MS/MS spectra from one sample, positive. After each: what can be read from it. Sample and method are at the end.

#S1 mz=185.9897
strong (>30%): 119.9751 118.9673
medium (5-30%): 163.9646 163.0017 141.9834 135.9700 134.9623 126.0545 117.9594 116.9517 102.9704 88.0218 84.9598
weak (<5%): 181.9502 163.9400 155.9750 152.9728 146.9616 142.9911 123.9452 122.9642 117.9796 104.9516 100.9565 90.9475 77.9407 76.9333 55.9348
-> Likely inorganic or metal-containing ion. Confidence 0.80. tR 6.5 min.

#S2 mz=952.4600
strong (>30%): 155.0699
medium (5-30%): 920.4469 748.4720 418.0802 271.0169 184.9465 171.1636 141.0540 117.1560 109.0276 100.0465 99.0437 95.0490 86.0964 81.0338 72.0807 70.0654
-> By mass alone: 155.0699 C8H11O3+, 99.0437 C5H7O2+, 95.0490 C6H7O+, 86.0964 C5H12N+, 81.0338 C5H5O+, 72.0807 C4H10N+, 70.0654 C4H8N+. tR 5.6 min.

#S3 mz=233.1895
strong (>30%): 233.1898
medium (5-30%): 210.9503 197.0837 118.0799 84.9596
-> Best ion formula, uncertain: C16H25O+. tR 5.7 min.

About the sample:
Sample origin: Homo sapiens
Acquired on: Q Exactive
Study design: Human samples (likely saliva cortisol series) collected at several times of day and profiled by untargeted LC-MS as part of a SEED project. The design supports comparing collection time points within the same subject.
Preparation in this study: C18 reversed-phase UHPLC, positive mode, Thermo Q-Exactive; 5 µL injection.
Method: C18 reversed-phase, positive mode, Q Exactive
Time: 12:00
Data set: SEED - - part 1 Jan 2018
